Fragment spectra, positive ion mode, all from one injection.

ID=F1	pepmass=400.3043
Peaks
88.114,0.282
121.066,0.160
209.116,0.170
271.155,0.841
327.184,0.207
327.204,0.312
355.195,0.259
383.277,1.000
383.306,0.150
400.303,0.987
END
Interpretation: Best ion formula, uncertain: C22H42NO5+. The call may need more than this one scan. RT = 505 s.
Assigned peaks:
- 121.066 C8H9O+
- 271.155 C14H23O5+ (loss of C8H19N)
- 383.277 C22H39O5+ (loss of NH3)
- 400.303 C22H42NO5+ (precursor)
Possible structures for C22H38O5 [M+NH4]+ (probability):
- 22% Triton X-45(n=4), CC(C)(C)CC(C)(C)c1ccc(OCCOCCOCCOCCO)cc1
- 78% none of these

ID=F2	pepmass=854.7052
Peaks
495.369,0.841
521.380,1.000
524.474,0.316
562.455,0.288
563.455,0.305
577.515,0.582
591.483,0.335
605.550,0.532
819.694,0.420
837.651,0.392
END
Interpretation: Best ion formula, uncertain: C47H98N3NaO6P+. This ion alone may not settle the call. RT = 497 s

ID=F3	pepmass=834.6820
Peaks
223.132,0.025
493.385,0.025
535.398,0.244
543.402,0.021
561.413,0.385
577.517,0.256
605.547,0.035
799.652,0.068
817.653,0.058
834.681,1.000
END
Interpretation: Best ion formula, uncertain: C50H92NO8+. RT = 494 s.
Assigned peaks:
- 223.132 C13H19O3+
- 535.398 C32H55O6+
- 561.413 C34H57O6+
- 577.517 C37H69O4+
- 605.547 C39H73O4+
- 817.653 C50H89O8+ (loss of NH3)
- 834.681 C50H92NO8+ (precursor)

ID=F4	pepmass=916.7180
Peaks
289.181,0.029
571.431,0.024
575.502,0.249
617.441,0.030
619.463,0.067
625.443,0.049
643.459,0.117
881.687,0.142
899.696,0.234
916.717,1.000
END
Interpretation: Best ion formula, uncertain: C55H98NO9+. RT = 477 s.
Assigned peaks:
- 289.181 C18H25O3+
- 575.502 C37H67O4+
- 617.441 C37H61O7+
- 643.459 C39H63O7+
- 881.687 C55H93O8+ (loss of H2O + NH3)
- 899.696 C55H95O9+ (loss of NH3)
- 916.717 C55H98NO9+ (precursor)

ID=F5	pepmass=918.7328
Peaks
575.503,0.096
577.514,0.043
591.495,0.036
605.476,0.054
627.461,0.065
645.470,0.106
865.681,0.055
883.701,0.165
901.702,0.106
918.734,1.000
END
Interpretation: Best ion formula, uncertain: C55H100NO9+. RT = 477 s.
Assigned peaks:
- 575.503 C37H67O4+
- 591.495 C37H67O5+
- 605.476 C37H65O6+
- 645.470 C39H65O7+
- 883.701 C55H95O8+ (loss of H2O + NH3)
- 918.734 C55H100NO9+ (precursor)

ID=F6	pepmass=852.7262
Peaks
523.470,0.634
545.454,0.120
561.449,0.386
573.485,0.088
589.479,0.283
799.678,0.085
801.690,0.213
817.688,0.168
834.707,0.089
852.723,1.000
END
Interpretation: Best ion formula, uncertain: C51H98NO8+. RT = 530 s

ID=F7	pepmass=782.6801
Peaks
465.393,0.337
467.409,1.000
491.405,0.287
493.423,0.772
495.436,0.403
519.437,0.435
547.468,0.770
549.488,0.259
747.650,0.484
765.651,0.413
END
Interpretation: Best ion formula, uncertain: C47H92NO7+. RT = 498 s

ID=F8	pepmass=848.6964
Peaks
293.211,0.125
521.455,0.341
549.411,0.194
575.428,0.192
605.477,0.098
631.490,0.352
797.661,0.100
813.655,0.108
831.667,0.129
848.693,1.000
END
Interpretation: Best ion formula, uncertain: C51H94NO8+. RT = 494 s.
Assigned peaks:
- 293.211 C18H29O3+
- 521.455 C33H61O4+
- 575.428 C35H59O6+
- 605.477 C37H65O6+
- 631.490 C39H67O6+
- 813.655 C51H89O7+ (loss of H2O + NH3)
- 831.667 C51H91O8+ (loss of NH3)
- 848.693 C51H94NO8+ (precursor)

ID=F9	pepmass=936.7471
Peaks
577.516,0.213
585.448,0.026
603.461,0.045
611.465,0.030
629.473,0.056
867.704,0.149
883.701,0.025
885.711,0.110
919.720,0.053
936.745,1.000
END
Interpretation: Best ion formula, uncertain: C55H102NO10+. This ion alone may not settle the call. RT = 482 s

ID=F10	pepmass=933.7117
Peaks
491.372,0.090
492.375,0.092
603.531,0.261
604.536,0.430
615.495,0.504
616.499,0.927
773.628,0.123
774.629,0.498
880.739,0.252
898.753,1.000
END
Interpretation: Best ion formula, uncertain: C57H98NaO8+. This ion alone may not settle the call. RT = 528 s

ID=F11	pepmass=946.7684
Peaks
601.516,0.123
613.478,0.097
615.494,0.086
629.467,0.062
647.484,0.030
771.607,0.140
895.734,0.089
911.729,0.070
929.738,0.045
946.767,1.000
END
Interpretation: Best ion formula, uncertain: C57H104NO9+. RT = 505 s.
Assigned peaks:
- 601.516 C39H69O4+
- 613.478 C39H65O5+
- 629.467 C38H63NO6+•
- 647.484 C39H67O7+
- 911.729 C57H99O8+ (loss of H2O + NH3)
- 929.738 C57H101O9+ (loss of NH3)
- 946.767 C57H104NO9+ (precursor)

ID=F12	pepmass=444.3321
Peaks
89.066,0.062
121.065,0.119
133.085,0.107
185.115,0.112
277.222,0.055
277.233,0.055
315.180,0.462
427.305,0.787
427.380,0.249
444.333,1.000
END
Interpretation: [M+NH4]+ of C24H42O6; a weak lead is CC(C)(C)CC(C)(C)c1ccc(OCCOCCOCCOCCOCCO)cc1 or something close to it. Likely class: Benzene and substituted derivatives. RT = 501 s.
Assigned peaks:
- 121.065 C8H9O+
- 315.180 C16H27O6+ (loss of C8H19N)
- 427.305 C24H43O6+ (loss of NH3)
- 444.333 C24H46NO6+ (precursor)
Possible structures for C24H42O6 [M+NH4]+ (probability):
- 43% CC(C)(C)CC(C)(C)c1ccc(OCCOCCOCCOCCOCCO)cc1
- 57% none of these

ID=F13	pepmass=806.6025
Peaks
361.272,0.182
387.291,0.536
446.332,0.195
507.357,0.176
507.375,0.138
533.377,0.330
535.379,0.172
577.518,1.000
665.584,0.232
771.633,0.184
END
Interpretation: Best ion formula, uncertain: C47H85NO7P+. RT = 473 s.
Assigned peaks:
- 361.272 C23H37O3+
- 387.291 C25H39O3+
- 507.357 C30H52O4P+
- 533.377 C32H54O4P+
- 577.518 C37H69O4+

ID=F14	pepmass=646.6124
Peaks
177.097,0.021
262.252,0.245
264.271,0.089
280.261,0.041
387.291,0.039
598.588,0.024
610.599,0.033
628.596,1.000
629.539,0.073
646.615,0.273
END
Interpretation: Best ion formula, uncertain: C42H80NO3+. This scan alone may not settle the call. RT = 488 s

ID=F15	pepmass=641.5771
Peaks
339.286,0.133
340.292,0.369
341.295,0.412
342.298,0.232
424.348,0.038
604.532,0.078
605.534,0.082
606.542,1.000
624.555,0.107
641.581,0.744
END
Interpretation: Mass differences fit NH3 to 624.555, H2O + NH3 to 606.542. RT = 483 s

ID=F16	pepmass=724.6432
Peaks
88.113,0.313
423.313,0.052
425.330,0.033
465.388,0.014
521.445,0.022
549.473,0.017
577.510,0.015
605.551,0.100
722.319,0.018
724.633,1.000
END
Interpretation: Best ion formula, uncertain: C44H86NO6+. This scan alone may not settle the call. RT = 498 s.
Assigned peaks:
- 605.551 C39H73O4+ (loss of C5H13NO2)

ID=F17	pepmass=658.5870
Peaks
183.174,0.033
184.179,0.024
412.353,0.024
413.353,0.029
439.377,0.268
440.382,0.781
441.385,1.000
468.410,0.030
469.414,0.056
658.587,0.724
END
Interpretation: Best ion formula, uncertain: C39H78NO6+. The selected precursor is its M+2 isotope peak. RT = 518 s

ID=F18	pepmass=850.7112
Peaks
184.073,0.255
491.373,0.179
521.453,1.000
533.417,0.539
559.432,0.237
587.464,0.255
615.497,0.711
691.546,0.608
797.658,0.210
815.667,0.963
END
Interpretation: Best ion formula, uncertain: C51H96NO8+. RT = 479 s

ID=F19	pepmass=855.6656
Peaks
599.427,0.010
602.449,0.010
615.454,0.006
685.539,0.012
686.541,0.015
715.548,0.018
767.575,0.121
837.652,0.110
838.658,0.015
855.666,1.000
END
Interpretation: Best ion formula, uncertain: C51H92NaO8+. RT = 509 s.
Assigned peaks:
- 599.427 C35H60NaO6+
- 686.541 C41H75NaO6+•
- 767.575 C46H80NaO7+ (loss of C5H12O)
- 855.666 C51H92NaO8+ (precursor)

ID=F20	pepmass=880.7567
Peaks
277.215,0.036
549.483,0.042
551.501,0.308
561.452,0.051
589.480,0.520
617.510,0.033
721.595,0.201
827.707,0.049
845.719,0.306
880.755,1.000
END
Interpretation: The ion is C53H102NO8+. RT = 522 s.
Assigned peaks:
- 277.215 C18H29O2+
- 551.501 C35H67O4+
- 721.595 C44H81O7+ (loss of C9H21NO)
- 827.707 C53H95O6+ (loss of 2 H2O + NH3)
- 845.719 C53H97O7+ (loss of H2O + NH3)
- 880.755 C53H102NO8+ (precursor)

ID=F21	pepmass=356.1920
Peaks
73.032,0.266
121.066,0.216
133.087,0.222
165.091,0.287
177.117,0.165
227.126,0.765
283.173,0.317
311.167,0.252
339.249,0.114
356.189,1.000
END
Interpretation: Not annotated. RT = 501 s

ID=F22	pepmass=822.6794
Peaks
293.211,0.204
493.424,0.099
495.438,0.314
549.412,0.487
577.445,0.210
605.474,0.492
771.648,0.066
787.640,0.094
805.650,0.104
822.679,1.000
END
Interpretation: Best ion formula, uncertain: C49H92NO8+. RT = 488 s.
Assigned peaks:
- 293.211 C18H29O3+
- 493.424 C31H57O4+
- 495.438 C31H59O4+
- 549.412 C33H57O6+
- 577.445 C35H61O6+
- 605.474 C37H65O6+
- 787.640 C49H87O7+ (loss of H2O + NH3)
- 805.650 C49H89O8+ (loss of NH3)
- 822.679 C49H92NO8+ (precursor)

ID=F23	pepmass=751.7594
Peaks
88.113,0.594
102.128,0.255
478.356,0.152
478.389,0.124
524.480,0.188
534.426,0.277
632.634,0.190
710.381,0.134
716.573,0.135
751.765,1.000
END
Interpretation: Low-mass fragments fit 102.128 C6H16N+, 88.113 C5H14N+. RT = 535 s

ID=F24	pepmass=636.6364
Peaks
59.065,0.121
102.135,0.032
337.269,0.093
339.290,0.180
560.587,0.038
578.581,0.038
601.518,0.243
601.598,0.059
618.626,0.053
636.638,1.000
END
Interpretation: Mass differences fit H2O to 618.626, H2O + NH3 to 601.598. RT = 485 s

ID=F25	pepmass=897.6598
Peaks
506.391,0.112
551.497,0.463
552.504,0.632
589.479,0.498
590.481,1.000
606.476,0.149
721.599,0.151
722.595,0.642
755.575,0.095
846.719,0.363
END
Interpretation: Best ion formula, uncertain: C53H94KO8+. RT = 518 s.
Assigned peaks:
- 506.391 C33H55KO+•
- 551.497 C37H68K+
- 589.479 C37H65O5+
- 590.481 C39H67KO+•
- 606.476 C39H67KO2+•
- 721.599 C44H81O7+ (loss of C9H13KO)
- 722.595 C46H83KO3+•
- 755.575 C42H84KO8+ (loss of C11H10)

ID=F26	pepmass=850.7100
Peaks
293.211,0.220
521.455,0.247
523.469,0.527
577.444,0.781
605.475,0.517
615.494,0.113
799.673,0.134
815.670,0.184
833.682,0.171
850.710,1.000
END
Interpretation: Best ion formula, uncertain: C51H96NO8+. RT = 512 s.
Assigned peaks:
- 293.211 C18H29O3+
- 521.455 C33H61O4+
- 523.469 C33H63O4+
- 577.444 C35H61O6+
- 605.475 C37H65O6+
- 833.682 C51H93O8+ (loss of NH3)
- 850.710 C51H96NO8+ (precursor)

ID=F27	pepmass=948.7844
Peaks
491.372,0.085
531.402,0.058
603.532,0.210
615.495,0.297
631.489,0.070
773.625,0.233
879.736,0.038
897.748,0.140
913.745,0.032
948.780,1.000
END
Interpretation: Best ion formula, uncertain: C57H106NO9+. RT = 523 s.
Assigned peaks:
- 491.372 C30H51O5+
- 531.402 C33H55O5+
- 603.532 C39H71O4+
- 615.495 C39H67O5+
- 773.625 C48H85O7+ (loss of C9H21NO2)
- 879.736 C56H97NO6+•
- 913.745 C57H101O8+ (loss of H2O + NH3)
- 948.780 C57H106NO9+ (precursor)

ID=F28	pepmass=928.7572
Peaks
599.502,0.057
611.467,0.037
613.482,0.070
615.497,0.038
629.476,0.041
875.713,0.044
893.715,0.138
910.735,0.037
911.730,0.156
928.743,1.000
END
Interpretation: Best ion formula, uncertain: C57H102NO8+. RT = 500 s.
Assigned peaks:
- 599.502 C39H67O4+
- 611.467 C39H63O5+
- 613.482 C39H65O5+
- 615.497 C39H67O5+
- 629.476 C39H65O6+
- 875.713 C57H95O6+ (loss of 2 H2O + NH3)
- 911.730 C57H99O8+ (loss of NH3)

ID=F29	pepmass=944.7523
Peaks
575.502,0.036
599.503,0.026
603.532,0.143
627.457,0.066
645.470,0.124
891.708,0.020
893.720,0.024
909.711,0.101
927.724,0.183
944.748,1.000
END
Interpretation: Best ion formula, uncertain: C57H102NO9+. RT = 497 s.
Assigned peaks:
- 575.502 C37H67O4+
- 599.503 C39H67O4+
- 603.532 C39H71O4+
- 645.470 C39H65O7+
- 891.708 C57H95O7+ (loss of 2 H2O + NH3)
- 927.724 C57H99O9+ (loss of NH3)
- 944.748 C57H102NO9+ (precursor)

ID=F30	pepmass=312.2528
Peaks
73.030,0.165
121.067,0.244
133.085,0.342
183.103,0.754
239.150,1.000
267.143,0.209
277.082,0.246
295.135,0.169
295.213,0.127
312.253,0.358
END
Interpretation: The ion is C18H34NO3+. RT = 516 s

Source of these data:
Source: Homo sapiens
Material: subcutaneous adipose tissue
Treatment: before acute exercise
Method: QTOF positive mode
Data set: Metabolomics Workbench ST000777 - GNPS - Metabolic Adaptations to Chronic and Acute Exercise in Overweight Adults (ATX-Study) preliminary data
